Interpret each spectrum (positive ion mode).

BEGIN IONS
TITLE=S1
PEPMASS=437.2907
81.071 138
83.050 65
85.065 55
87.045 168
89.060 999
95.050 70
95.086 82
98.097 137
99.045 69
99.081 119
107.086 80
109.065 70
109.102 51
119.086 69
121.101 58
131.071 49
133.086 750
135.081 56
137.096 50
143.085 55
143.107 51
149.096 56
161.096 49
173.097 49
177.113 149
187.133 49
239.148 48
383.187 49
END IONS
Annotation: Small ions: 143.107 C8H15O2+, 143.085 C11H11+, 135.081 C9H11O+, 133.086 C6H13O3+, 121.101 C9H13+, 119.086 C9H11+, 109.102 C8H13+, 109.065 C7H9O+, 107.086 C8H11+, 99.081 C6H11O+, 99.045 C5H7O2+, 98.097 C6H12N+, 95.086 C7H11+, 95.050 C6H7O+, 89.060 C4H9O2+, 87.045 C4H7O2+, 85.065 C5H9O+, 83.050 C5H7O+, 81.071 C6H9+. Commonly read as 133.086 (polyethylene glycol unit), 89.060 (polyethylene glycol unit), though other structures fit. Retention 6.1 min.

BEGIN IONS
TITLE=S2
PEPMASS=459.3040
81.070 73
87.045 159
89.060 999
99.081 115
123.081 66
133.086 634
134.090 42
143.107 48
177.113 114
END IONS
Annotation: Small ions: 133.086 C6H13O3+, 123.081 C8H11O+, 99.081 C6H11O+, 89.060 C4H9O2+, 87.045 C4H7O2+, 81.070 C6H9+. Commonly read as 133.086 (polyethylene glycol unit), 89.060 (polyethylene glycol unit), though other structures fit. Retention 6.1 min.

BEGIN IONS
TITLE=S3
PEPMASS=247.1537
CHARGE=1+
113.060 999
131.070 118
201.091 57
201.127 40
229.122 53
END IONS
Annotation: Ion C12H23O5+, likely [M+H]+ of C12H22O5; structure open. (p = 0.77). Retention 6.1 min.
Annotated peaks: 113.060 C6H9O2+; 131.070 C6H11O3+

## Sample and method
Source given for the study: environmental samples
Mass spectrometer: Q Exactive
Preparation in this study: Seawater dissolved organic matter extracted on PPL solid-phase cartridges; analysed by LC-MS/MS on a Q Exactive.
Setting: coastal survey (SMART)
Material: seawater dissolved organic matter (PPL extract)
Extract: PPL solid phase extraction
Project: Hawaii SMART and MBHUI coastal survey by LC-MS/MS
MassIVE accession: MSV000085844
